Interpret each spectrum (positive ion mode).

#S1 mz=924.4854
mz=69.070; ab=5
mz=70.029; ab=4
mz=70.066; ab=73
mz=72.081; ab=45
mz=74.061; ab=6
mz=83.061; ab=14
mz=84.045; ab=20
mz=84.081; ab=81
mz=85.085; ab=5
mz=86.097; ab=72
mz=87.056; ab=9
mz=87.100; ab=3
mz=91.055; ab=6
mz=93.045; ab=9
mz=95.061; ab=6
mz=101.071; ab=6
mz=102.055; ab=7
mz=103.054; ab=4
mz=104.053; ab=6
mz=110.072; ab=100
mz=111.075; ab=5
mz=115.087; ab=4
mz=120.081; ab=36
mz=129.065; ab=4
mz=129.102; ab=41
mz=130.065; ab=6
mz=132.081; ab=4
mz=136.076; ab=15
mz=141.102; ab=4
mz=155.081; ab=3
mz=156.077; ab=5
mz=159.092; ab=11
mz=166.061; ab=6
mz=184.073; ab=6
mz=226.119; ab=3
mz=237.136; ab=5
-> Low-mass fragments fit 159.092 C10H11N2+, 136.076 C8H10NO+, 130.065 C9H8N+, 120.081 C8H10N+, 110.072 C5H8N3+, 102.055 C4H8NO2+, 101.071 C4H9N2O+, 95.061 C5H7N2+, 93.045 C5H5N2+, 91.055 C7H7+, 87.056 C3H7N2O+, 86.097 C5H12N+, 84.081 C5H10N+, 84.045 C4H6NO+, 83.061 C4H7N2+, 74.061 C3H8NO+, 72.081 C4H10N+, 70.066 C4H8N+, 69.070 C5H9+. Commonly read as 120.081 (phenylalanine immonium), 110.072 (histidine immonium), 84.081 (lysine or pipecolate immonium), though other structures fit. Retention time: 5.8 min.

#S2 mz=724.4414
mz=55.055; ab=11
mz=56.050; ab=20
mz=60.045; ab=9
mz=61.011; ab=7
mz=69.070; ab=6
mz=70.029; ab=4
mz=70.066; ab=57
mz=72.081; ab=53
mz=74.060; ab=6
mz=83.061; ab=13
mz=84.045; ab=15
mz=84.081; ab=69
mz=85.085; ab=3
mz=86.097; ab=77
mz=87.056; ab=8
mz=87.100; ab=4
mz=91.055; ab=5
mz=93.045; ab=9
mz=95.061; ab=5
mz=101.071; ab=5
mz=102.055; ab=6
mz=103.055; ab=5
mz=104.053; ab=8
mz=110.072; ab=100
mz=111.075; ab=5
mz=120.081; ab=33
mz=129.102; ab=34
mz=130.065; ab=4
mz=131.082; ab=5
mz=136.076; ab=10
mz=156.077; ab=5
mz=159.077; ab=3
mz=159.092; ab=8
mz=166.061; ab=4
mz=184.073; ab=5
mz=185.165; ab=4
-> Low-mass fragments fit 159.092 C10H11N2+, 120.081 C8H10N+, 110.072 C5H8N3+, 103.055 C8H7+, 102.055 C4H8NO2+, 101.071 C4H9N2O+, 95.061 C5H7N2+, 93.045 C5H5N2+, 87.056 C3H7N2O+, 86.097 C5H12N+, 84.081 C5H10N+, 84.045 C4H6NO+, 83.061 C4H7N2+, 74.060 C3H8NO+, 72.081 C4H10N+, 70.066 C4H8N+, 69.070 C5H9+, 60.045 C2H6NO+, 56.050 C3H6N+, 55.055 C4H7+. Commonly read as 120.081 (phenylalanine immonium), 110.072 (histidine immonium), 84.081 (lysine or pipecolate immonium), though other structures fit. Retention time: 2.8 min.

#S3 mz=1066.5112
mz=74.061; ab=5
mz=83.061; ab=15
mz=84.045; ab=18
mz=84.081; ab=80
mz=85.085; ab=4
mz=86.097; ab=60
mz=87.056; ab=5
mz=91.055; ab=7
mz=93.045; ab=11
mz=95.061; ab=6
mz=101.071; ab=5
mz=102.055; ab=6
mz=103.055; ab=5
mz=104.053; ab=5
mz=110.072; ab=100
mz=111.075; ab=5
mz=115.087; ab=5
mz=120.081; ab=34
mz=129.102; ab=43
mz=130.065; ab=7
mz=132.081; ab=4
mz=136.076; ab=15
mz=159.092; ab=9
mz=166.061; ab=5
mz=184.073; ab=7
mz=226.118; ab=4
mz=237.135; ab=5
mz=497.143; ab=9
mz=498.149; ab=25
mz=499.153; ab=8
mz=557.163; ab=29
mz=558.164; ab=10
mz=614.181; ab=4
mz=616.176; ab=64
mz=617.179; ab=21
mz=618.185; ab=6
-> Low-mass fragments fit 159.092 C10H11N2+, 130.065 C9H8N+, 120.081 C8H10N+, 110.072 C5H8N3+, 103.055 C8H7+, 102.055 C4H8NO2+, 101.071 C4H9N2O+, 95.061 C5H7N2+, 93.045 C5H5N2+, 91.055 C7H7+, 87.056 C3H7N2O+, 86.097 C5H12N+, 84.081 C5H10N+, 84.045 C4H6NO+, 83.061 C4H7N2+. Commonly read as 120.081 (phenylalanine immonium), 110.072 (histidine immonium), 84.081 (lysine or pipecolate immonium), though other structures fit. Retention time: 2.8 min.

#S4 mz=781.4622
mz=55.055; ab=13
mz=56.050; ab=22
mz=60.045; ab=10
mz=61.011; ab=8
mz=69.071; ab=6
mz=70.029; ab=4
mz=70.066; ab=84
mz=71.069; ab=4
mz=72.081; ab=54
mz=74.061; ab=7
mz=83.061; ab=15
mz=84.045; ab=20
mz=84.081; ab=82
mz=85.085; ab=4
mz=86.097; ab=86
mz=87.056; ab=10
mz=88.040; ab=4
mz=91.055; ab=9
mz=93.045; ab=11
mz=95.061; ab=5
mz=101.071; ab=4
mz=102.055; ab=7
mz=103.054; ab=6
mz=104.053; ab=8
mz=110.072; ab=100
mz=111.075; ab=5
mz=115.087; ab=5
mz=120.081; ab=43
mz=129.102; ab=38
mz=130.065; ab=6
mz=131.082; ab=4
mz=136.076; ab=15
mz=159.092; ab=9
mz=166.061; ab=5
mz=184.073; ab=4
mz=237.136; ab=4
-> Low-mass fragments fit 159.092 C10H11N2+, 130.065 C9H8N+, 120.081 C8H10N+, 110.072 C5H8N3+, 103.054 C8H7+, 102.055 C4H8NO2+, 95.061 C5H7N2+, 93.045 C5H5N2+, 91.055 C7H7+, 87.056 C3H7N2O+, 86.097 C5H12N+, 84.081 C5H10N+, 84.045 C4H6NO+, 83.061 C4H7N2+, 74.061 C3H8NO+, 72.081 C4H10N+, 70.066 C4H8N+, 69.071 C5H9+, 60.045 C2H6NO+, 56.050 C3H6N+, 55.055 C4H7+. Commonly read as 120.081 (phenylalanine immonium), 110.072 (histidine immonium), 84.081 (lysine or pipecolate immonium), though other structures fit. Retention time: 5.8 min.

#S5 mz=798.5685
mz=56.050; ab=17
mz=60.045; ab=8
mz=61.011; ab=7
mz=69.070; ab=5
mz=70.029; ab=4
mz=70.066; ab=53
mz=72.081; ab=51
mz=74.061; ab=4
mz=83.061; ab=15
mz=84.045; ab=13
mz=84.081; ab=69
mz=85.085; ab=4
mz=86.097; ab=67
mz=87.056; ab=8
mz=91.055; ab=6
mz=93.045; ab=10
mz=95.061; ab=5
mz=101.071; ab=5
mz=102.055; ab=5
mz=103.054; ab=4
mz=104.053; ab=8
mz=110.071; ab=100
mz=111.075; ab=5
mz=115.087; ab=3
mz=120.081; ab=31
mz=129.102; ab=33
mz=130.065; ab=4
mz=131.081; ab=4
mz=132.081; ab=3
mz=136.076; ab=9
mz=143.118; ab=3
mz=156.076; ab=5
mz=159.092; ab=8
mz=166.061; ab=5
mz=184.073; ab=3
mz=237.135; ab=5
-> Low-mass fragments fit 159.092 C10H11N2+, 120.081 C8H10N+, 110.071 C5H8N3+, 101.071 C4H9N2O+, 93.045 C5H5N2+, 91.055 C7H7+, 87.056 C3H7N2O+, 86.097 C5H12N+, 84.081 C5H10N+, 84.045 C4H6NO+, 83.061 C4H7N2+, 72.081 C4H10N+, 70.066 C4H8N+, 60.045 C2H6NO+, 56.050 C3H6N+. Commonly read as 120.081 (phenylalanine immonium), 110.071 (histidine immonium), 84.081 (lysine or pipecolate immonium), though other structures fit. Retention time: 5.8 min.

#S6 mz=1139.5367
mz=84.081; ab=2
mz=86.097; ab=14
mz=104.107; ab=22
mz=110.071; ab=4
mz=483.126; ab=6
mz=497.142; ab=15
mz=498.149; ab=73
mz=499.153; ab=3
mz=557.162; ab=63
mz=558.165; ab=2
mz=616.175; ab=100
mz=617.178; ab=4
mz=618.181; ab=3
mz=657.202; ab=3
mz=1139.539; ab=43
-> Low-mass fragments fit 104.107 C5H14NO+, 86.097 C5H12N+. Commonly read as 104.107 (choline), though other structures fit. Retention time: 3.0 min.

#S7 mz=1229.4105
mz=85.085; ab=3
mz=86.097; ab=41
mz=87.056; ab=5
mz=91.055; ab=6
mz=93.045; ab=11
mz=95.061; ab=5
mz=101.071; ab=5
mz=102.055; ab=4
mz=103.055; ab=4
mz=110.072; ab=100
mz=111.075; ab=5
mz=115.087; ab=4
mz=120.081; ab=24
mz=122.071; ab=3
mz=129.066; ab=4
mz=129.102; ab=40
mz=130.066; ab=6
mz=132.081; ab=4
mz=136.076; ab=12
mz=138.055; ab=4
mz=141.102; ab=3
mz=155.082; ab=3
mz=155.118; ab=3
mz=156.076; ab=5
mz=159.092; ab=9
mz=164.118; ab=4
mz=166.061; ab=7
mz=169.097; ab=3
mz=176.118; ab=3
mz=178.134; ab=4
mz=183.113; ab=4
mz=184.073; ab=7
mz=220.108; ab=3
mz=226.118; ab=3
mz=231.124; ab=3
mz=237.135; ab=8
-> Low-mass fragments fit 166.061 C7H8N3O2+, 159.092 C10H11N2+, 130.066 C9H8N+, 120.081 C8H10N+, 110.072 C5H8N3+, 101.071 C4H9N2O+, 95.061 C5H7N2+, 93.045 C5H5N2+, 91.055 C7H7+, 87.056 C3H7N2O+, 86.097 C5H12N+. Commonly read as 120.081 (phenylalanine immonium), 110.072 (histidine immonium), though other structures fit. Retention time: 5.8 min.

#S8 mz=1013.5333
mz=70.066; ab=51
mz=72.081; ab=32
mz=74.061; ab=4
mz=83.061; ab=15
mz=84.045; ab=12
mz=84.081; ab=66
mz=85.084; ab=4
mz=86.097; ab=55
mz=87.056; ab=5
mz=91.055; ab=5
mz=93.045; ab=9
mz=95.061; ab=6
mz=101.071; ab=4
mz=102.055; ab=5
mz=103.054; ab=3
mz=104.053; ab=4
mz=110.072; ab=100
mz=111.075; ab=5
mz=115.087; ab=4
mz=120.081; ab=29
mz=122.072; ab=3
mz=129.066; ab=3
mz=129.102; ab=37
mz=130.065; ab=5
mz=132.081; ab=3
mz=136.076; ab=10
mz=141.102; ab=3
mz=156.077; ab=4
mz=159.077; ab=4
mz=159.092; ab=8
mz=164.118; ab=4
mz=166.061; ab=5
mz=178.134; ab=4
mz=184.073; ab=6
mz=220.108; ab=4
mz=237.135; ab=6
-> Low-mass fragments fit 159.092 C10H11N2+, 120.081 C8H10N+, 110.072 C5H8N3+, 102.055 C4H8NO2+, 95.061 C5H7N2+, 93.045 C5H5N2+, 86.097 C5H12N+, 84.081 C5H10N+, 84.045 C4H6NO+, 83.061 C4H7N2+, 72.081 C4H10N+, 70.066 C4H8N+. Commonly read as 120.081 (phenylalanine immonium), 110.072 (histidine immonium), 84.081 (lysine or pipecolate immonium), though other structures fit. Retention time: 5.7 min.

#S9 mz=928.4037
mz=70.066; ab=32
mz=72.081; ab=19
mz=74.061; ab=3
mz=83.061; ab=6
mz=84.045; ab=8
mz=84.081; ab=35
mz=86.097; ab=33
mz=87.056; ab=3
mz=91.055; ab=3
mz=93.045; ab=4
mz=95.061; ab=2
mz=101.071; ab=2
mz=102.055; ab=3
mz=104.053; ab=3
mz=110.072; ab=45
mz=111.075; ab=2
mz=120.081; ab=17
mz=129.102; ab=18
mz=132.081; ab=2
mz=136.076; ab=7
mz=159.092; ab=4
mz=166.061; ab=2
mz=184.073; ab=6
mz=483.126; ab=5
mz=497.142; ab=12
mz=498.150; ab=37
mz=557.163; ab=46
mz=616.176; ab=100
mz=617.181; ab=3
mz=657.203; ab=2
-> Low-mass fragments fit 120.081 C8H10N+, 110.072 C5H8N3+, 86.097 C5H12N+, 84.081 C5H10N+, 84.045 C4H6NO+, 83.061 C4H7N2+, 72.081 C4H10N+, 70.066 C4H8N+. Commonly read as 120.081 (phenylalanine immonium), 110.072 (histidine immonium), 84.081 (lysine or pipecolate immonium), though other structures fit. Retention time: 2.8 min.

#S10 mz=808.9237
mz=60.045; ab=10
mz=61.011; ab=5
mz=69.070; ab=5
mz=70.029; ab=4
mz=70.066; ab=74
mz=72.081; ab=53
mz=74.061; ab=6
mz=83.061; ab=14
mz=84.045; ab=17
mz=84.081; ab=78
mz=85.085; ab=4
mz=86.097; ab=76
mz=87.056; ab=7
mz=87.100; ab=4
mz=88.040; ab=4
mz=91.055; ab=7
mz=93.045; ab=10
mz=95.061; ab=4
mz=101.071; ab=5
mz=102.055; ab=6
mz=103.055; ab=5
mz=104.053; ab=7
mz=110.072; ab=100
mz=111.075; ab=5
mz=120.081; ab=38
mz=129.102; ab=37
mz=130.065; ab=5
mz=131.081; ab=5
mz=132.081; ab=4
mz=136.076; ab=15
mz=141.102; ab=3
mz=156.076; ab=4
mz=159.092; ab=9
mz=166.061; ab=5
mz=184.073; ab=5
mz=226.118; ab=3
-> Low-mass fragments fit 159.092 C10H11N2+, 136.076 C8H10NO+, 120.081 C8H10N+, 110.072 C5H8N3+, 102.055 C4H8NO2+, 101.071 C4H9N2O+, 93.045 C5H5N2+, 91.055 C7H7+, 87.056 C3H7N2O+, 86.097 C5H12N+, 84.081 C5H10N+, 84.045 C4H6NO+, 83.061 C4H7N2+, 74.061 C3H8NO+, 72.081 C4H10N+, 70.066 C4H8N+, 60.045 C2H6NO+. Commonly read as 120.081 (phenylalanine immonium), 110.072 (histidine immonium), 84.081 (lysine or pipecolate immonium), though other structures fit. Retention time: 2.8 min.

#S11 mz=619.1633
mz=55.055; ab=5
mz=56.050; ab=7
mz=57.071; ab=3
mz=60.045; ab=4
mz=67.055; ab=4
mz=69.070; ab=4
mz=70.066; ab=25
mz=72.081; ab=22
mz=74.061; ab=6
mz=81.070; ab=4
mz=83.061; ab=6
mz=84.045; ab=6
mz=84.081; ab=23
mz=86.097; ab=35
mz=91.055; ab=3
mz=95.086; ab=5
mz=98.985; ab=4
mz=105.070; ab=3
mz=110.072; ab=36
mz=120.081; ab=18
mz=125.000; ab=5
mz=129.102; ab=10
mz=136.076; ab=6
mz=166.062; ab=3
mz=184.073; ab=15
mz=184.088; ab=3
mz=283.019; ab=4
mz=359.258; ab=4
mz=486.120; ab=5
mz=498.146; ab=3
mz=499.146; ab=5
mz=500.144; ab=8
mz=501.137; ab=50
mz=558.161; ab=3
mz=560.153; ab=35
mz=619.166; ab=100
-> Low-mass fragments fit 120.081 C8H10N+, 110.072 C5H8N3+, 105.070 C8H9+, 95.086 C7H11+, 91.055 C7H7+, 86.097 C5H12N+, 84.081 C5H10N+, 84.045 C4H6NO+, 83.061 C4H7N2+, 81.070 C6H9+, 74.061 C3H8NO+, 72.081 C4H10N+, 70.066 C4H8N+, 69.070 C5H9+, 67.055 C5H7+, 60.045 C2H6NO+, 57.071 C4H9+, 56.050 C3H6N+, 55.055 C4H7+. Commonly read as 120.081 (phenylalanine immonium), 110.072 (histidine immonium), 84.081 (lysine or pipecolate immonium), though other structures fit. Retention time: 5.7 min.

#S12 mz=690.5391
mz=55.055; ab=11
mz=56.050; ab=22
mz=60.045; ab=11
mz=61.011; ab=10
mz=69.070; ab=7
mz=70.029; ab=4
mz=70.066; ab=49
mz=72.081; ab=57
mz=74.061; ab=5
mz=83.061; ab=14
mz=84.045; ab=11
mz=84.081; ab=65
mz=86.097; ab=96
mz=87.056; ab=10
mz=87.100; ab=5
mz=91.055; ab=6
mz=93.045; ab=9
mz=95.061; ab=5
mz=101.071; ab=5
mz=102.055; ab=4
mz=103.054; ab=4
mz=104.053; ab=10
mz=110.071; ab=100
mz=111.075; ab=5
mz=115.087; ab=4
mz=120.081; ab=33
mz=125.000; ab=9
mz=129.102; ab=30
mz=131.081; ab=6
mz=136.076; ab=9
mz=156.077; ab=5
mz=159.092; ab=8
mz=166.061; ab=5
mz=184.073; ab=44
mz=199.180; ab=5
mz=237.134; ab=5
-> Low-mass fragments fit 159.092 C10H11N2+, 131.081 C5H11N2O2+, 120.081 C8H10N+, 110.071 C5H8N3+, 101.071 C4H9N2O+, 93.045 C5H5N2+, 91.055 C7H7+, 87.056 C3H7N2O+, 86.097 C5H12N+, 84.081 C5H10N+, 84.045 C4H6NO+, 83.061 C4H7N2+, 74.061 C3H8NO+, 72.081 C4H10N+, 70.066 C4H8N+, 69.070 C5H9+, 60.045 C2H6NO+, 56.050 C3H6N+, 55.055 C4H7+. Commonly read as 120.081 (phenylalanine immonium), 110.071 (histidine immonium), 84.081 (lysine or pipecolate immonium), though other structures fit. Retention time: 3.0 min.

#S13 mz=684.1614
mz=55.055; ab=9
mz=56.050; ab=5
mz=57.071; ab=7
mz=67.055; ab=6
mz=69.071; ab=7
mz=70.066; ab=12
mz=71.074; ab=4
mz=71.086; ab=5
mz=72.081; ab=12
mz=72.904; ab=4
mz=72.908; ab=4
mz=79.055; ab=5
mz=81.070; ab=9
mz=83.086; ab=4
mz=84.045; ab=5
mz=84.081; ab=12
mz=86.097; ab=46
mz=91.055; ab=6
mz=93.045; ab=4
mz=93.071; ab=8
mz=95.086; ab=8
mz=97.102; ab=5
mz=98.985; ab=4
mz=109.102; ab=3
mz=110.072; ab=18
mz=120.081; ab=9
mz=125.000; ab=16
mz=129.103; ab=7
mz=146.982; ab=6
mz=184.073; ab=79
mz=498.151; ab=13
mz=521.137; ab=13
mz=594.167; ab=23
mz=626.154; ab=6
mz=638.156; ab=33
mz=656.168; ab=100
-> Precursor loses CO to 656.168. Low-mass fragments fit 129.103 C6H13N2O+, 120.081 C8H10N+, 97.102 C7H13+, 95.086 C7H11+, 93.071 C7H9+, 91.055 C7H7+, 86.097 C5H12N+, 84.081 C5H10N+, 81.070 C6H9+, 72.081 C4H10N+, 71.086 C5H11+, 70.066 C4H8N+, 69.071 C5H9+, 67.055 C5H7+, 57.071 C4H9+, 55.055 C4H7+. Retention time: 3.3 min.

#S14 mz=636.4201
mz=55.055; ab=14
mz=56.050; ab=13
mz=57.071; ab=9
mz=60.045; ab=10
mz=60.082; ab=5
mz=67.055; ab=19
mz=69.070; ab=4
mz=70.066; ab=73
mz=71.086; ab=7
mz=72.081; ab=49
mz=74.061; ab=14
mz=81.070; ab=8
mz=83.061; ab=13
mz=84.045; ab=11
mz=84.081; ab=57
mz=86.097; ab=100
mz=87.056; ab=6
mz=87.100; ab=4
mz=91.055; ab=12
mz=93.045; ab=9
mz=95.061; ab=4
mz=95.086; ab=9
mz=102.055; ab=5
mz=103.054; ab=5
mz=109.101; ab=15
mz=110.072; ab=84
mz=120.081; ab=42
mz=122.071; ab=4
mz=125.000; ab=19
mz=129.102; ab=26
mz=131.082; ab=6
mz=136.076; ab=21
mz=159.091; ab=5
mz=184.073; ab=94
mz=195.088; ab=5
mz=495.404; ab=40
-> The ion is C32H63NO9P+. A better scan would help confirm this. Retention time: 3.2 min.
Fragment ions: 55.055 C4H7+; 56.050 C3H6N+; 57.071 C4H9+; 60.045 C2H6NO+; 60.082 C3H10N+; 67.055 C5H7+; 69.070 C5H9+; 70.066 C4H8N+; 71.086 C5H11+; 72.081 C4H10N+; 74.061 C3H8NO+; 81.070 C6H9+; 84.045 C4H6NO+; 84.081 C5H10N+; 86.097 C5H12N+; 91.055 C7H7+; 95.086 C7H11+; 102.055 C4H8NO2+; 103.054 C8H7+; 109.101 C8H13+; 120.081 C8H10N+; 125.000 C2H6O4P+; 136.076 C8H10NO+; 184.073 C5H15NO4P+; 195.088 C7H15O6+; 495.404 C30H55O5+

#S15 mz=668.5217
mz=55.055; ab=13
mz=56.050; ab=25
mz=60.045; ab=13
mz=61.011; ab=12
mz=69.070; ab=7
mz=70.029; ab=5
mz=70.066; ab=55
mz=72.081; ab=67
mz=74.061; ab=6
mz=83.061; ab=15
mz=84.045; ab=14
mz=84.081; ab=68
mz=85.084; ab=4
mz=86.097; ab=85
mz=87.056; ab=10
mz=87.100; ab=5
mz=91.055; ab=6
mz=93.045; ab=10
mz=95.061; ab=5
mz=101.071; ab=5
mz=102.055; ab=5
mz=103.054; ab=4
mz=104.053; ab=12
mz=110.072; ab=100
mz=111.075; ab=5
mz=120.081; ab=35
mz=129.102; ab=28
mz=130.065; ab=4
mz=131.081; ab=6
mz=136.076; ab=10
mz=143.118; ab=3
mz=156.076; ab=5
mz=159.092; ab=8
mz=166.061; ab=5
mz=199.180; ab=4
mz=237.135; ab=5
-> Low-mass fragments fit 159.092 C10H11N2+, 156.076 C6H10N3O2+, 131.081 C5H11N2O2+, 120.081 C8H10N+, 110.072 C5H8N3+, 95.061 C5H7N2+, 93.045 C5H5N2+, 91.055 C7H7+, 87.056 C3H7N2O+, 86.097 C5H12N+, 84.081 C5H10N+, 84.045 C4H6NO+, 83.061 C4H7N2+, 74.061 C3H8NO+, 72.081 C4H10N+, 70.066 C4H8N+, 69.070 C5H9+, 60.045 C2H6NO+, 56.050 C3H6N+, 55.055 C4H7+. Commonly read as 120.081 (phenylalanine immonium), 110.072 (histidine immonium), 84.081 (lysine or pipecolate immonium), though other structures fit. Retention time: 5.7 min.

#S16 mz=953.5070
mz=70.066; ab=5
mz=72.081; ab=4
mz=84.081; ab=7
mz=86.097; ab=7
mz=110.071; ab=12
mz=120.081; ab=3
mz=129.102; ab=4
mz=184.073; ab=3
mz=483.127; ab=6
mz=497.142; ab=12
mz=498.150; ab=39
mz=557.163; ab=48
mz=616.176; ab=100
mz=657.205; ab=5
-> Low-mass fragments fit 110.071 C5H8N3+, 86.097 C5H12N+, 84.081 C5H10N+, 70.066 C4H8N+. Retention time: 3.5 min.

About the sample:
Organism or sample type: Golden Syrian hamster
Instrument: Q Exactive Plus
Run details: health: infected with Leishmania donovani; method: C8 column, positive mode, Q Exactive Plus; treatment: antibiotics; material: spleen
Study: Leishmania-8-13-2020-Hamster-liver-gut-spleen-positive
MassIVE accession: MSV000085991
